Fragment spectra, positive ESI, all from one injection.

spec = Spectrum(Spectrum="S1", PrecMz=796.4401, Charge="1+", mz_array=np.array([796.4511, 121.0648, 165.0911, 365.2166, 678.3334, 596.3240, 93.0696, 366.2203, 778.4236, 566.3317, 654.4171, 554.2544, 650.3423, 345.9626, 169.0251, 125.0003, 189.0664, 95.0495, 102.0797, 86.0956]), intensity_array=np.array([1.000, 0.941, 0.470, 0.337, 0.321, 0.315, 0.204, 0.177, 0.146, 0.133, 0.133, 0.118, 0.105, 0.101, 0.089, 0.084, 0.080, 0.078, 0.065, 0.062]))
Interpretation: Low-mass fragments fit 121.0648 C8H9O+, 95.0495 C6H7O+, 93.0696 C7H9+. Formula: undetermined. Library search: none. Retention time: 488 s.

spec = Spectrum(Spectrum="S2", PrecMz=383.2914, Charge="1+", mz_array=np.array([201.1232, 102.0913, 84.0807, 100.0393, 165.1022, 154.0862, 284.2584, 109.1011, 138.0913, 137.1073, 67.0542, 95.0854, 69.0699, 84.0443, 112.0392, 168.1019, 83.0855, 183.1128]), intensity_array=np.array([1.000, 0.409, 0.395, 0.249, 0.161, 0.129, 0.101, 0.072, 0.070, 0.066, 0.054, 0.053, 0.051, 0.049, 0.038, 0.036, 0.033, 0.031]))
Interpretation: Ion C21H39N2O4+, likely [M+H]+ of C21H38N2O4; structure open. Retention time: 503 s.

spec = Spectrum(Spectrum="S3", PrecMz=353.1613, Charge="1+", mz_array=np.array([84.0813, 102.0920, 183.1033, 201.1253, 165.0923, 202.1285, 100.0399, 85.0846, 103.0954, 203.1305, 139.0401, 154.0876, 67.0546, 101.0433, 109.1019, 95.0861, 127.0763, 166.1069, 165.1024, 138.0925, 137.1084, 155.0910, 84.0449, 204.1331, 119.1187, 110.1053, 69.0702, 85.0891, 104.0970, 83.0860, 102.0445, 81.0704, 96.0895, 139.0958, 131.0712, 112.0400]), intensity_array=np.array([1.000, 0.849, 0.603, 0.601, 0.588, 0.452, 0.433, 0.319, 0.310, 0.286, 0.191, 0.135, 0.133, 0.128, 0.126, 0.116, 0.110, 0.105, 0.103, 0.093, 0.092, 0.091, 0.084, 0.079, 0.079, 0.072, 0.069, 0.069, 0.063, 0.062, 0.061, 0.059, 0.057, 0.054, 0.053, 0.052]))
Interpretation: Low-mass fragments fit 165.1024 C9H13N2O+, 109.1019 C8H13+, 102.0920 C5H12NO+, 100.0399 C4H6NO2+, 95.0861 C7H11+, 84.0813 C5H10N+, 84.0449 C4H6NO+, 67.0546 C5H7+. Possible markers: 84.0813 (lysine or pipecolate immonium). Formula: undetermined. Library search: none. Retention time: 500 s.

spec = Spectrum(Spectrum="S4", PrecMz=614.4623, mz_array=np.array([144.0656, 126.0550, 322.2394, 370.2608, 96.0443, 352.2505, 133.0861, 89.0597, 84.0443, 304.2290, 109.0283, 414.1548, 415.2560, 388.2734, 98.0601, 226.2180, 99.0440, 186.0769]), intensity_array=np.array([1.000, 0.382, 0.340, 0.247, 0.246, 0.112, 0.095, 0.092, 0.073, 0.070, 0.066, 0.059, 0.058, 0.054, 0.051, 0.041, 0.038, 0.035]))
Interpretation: Low-mass fragments fit 144.0656 C6H10NO3+, 133.0861 C6H13O3+, 126.0550 C6H8NO2+, 109.0283 C6H5O2+, 98.0601 C5H8NO+, 96.0443 C5H6NO+, 89.0597 C4H9O2+, 84.0443 C4H6NO+. Formula: undetermined. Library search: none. Retention time: 485 s.

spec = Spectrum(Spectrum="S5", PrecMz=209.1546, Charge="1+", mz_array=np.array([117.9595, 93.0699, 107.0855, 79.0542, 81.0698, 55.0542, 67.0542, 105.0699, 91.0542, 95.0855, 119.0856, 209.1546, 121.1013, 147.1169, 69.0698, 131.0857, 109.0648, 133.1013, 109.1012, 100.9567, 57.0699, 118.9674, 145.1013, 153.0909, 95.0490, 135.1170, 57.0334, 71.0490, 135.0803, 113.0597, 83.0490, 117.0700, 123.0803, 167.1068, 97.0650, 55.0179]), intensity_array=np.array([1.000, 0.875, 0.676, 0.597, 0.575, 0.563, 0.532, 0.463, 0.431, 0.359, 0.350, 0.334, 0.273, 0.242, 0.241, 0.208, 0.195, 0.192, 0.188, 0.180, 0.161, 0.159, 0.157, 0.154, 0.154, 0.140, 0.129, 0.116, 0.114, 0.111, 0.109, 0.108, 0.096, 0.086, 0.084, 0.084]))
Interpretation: Neutral losses: C4H8 to 153.0909. Composition C13H21O2+; not identified further. Retention time: 494 s.

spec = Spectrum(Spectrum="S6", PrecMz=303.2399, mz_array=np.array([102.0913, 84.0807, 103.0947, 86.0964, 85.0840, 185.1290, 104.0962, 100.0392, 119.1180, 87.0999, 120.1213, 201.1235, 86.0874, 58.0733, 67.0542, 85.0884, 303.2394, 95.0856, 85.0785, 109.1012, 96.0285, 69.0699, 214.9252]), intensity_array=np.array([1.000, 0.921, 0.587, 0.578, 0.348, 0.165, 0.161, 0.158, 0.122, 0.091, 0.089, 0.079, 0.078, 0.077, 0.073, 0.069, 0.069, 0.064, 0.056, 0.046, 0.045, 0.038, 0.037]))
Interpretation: Low-mass fragments fit 119.1180 C5H15N2O+, 102.0913 C5H12NO+, 100.0392 C4H6NO2+, 95.0856 C7H11+, 86.0964 C5H12N+, 84.0807 C5H10N+, 67.0542 C5H7+. Possible markers: 86.0964 (leucine or isoleucine immonium), 84.0807 (lysine or pipecolate immonium). Formula: undetermined. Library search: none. Retention time: 500 s.

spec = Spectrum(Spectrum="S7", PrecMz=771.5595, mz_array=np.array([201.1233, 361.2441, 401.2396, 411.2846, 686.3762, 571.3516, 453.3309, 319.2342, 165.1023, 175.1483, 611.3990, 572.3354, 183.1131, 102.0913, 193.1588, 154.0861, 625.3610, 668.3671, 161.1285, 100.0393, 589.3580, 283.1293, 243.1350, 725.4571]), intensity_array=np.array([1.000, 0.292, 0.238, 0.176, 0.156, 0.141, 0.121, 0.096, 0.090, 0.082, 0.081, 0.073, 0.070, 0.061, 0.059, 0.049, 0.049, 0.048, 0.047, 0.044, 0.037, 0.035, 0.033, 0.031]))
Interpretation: Tentative composition C39H75N6O9+. Retention time: 505 s.

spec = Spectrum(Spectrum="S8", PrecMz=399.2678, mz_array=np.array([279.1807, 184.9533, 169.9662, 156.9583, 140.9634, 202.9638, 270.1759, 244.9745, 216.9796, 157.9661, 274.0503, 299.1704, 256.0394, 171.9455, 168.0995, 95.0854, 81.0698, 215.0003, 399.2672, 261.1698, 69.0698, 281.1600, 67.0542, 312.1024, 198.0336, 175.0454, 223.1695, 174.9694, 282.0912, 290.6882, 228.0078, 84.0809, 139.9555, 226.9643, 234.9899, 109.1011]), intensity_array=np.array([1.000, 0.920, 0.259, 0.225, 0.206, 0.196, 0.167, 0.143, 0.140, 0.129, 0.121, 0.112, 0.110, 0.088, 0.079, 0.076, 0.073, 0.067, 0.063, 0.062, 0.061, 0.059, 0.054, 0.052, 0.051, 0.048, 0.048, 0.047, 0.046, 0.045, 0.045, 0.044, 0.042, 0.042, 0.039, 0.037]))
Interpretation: Low-mass fragments fit 95.0854 C7H11+, 81.0698 C6H9+, 69.0698 C5H9+, 67.0542 C5H7+. Formula: undetermined. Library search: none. Retention time: 502 s.

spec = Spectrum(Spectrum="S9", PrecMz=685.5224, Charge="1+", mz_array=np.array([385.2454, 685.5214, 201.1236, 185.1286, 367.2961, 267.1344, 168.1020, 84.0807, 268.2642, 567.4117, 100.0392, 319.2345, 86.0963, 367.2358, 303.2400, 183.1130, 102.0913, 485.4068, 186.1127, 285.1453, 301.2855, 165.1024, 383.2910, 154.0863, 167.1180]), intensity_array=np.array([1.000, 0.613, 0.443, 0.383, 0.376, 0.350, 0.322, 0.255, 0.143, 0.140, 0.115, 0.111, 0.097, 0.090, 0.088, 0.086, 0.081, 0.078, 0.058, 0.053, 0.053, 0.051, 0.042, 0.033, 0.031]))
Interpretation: Low-mass fragments fit 165.1024 C9H13N2O+, 102.0913 C5H12NO+, 100.0392 C4H6NO2+, 86.0963 C5H12N+, 84.0807 C5H10N+. Possible markers: 84.0807 (lysine or pipecolate immonium). Formula: undetermined. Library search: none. Retention time: 497 s.

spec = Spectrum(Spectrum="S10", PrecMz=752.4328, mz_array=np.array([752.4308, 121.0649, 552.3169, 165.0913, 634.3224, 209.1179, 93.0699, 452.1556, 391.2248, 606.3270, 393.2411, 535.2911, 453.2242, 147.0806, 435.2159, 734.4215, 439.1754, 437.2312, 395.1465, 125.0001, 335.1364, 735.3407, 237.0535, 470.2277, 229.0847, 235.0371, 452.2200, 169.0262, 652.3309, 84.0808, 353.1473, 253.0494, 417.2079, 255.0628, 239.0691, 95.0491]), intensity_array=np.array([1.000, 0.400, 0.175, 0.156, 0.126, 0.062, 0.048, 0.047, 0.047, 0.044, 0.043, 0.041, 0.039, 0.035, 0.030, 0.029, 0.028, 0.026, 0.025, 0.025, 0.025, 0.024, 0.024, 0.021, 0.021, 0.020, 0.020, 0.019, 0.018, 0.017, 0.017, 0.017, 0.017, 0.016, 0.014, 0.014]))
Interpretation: Low-mass fragments fit 121.0649 C8H9O+, 93.0699 C7H9+. Formula: undetermined. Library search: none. Retention time: 490 s.

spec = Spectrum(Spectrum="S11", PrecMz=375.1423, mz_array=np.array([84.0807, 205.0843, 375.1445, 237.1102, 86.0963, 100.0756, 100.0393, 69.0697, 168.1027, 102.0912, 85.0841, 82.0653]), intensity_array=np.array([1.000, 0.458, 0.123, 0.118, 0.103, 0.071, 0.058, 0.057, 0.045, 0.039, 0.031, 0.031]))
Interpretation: Low-mass fragments fit 100.0756 C5H10NO+, 100.0393 C4H6NO2+, 86.0963 C5H12N+, 84.0807 C5H10N+, 69.0697 C5H9+. Possible markers: 84.0807 (lysine or pipecolate immonium). Formula: undetermined. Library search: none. Retention time: 501 s.

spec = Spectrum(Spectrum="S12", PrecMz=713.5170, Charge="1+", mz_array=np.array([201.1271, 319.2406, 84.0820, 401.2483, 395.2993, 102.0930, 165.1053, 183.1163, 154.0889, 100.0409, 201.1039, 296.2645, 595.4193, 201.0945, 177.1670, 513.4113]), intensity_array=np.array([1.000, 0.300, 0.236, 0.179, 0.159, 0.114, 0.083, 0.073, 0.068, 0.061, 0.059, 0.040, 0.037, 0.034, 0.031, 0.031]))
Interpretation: Tentative composition C36H69N6O8+. Retention time: 503 s.

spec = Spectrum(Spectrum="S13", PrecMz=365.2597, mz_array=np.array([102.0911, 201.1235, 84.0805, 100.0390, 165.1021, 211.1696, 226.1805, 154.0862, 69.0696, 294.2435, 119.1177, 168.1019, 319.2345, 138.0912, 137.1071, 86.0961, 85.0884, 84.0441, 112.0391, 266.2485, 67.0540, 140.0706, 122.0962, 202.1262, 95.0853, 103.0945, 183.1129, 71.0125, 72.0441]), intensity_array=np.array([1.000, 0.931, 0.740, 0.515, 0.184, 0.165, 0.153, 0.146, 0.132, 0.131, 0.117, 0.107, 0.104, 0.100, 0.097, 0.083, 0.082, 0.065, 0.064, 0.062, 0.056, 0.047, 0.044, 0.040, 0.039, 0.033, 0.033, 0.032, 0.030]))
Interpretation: Low-mass fragments fit 165.1021 C9H13N2O+, 154.0862 C8H12NO2+, 138.0912 C8H12NO+, 137.1071 C8H13N2+, 119.1177 C5H15N2O+, 100.0390 C4H6NO2+, 84.0805 C5H10N+, 69.0696 C5H9+. Possible markers: 84.0805 (lysine or pipecolate immonium). Formula: undetermined. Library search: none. Retention time: 485 s.

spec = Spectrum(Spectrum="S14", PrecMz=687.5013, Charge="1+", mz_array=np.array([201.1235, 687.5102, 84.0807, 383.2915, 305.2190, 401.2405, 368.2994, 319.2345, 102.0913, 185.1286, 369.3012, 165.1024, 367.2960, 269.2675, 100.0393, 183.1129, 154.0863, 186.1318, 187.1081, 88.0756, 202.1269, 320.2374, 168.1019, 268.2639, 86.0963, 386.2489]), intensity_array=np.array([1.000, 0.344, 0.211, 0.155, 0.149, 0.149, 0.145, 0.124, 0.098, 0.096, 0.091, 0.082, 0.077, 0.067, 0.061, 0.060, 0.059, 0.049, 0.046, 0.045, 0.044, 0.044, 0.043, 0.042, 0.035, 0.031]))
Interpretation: Low-mass fragments fit 165.1024 C9H13N2O+, 154.0863 C8H12NO2+, 102.0913 C5H12NO+, 100.0393 C4H6NO2+, 84.0807 C5H10N+. Possible markers: 84.0807 (lysine or pipecolate immonium). Formula: undetermined. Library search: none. Retention time: 501 s.

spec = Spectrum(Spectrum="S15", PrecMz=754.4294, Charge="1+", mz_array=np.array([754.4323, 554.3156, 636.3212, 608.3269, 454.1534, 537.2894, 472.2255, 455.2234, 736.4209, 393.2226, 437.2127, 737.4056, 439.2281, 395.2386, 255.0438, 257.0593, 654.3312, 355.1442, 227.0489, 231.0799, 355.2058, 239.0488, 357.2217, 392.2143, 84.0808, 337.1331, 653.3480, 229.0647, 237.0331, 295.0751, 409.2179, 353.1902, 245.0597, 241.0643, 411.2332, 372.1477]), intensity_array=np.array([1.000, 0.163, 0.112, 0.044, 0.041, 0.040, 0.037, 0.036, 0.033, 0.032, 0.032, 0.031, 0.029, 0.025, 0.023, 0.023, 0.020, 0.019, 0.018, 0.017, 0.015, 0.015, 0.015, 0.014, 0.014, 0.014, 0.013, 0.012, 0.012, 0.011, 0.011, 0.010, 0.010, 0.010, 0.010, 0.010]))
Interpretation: Low-mass fragments fit 84.0808 C5H10N+. Formula: undetermined. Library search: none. Retention time: 496 s.

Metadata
Organism or sample type: Streptomyces coelicolor
Acquired on: Orbitrap ID-X
Study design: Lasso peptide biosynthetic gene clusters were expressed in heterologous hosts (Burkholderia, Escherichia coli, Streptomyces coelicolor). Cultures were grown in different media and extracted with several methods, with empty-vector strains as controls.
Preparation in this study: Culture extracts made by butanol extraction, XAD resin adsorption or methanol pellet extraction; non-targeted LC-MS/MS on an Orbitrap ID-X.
Method: Orbitrap ID-X LC-MS/MS
Extract: butanol
Dataset: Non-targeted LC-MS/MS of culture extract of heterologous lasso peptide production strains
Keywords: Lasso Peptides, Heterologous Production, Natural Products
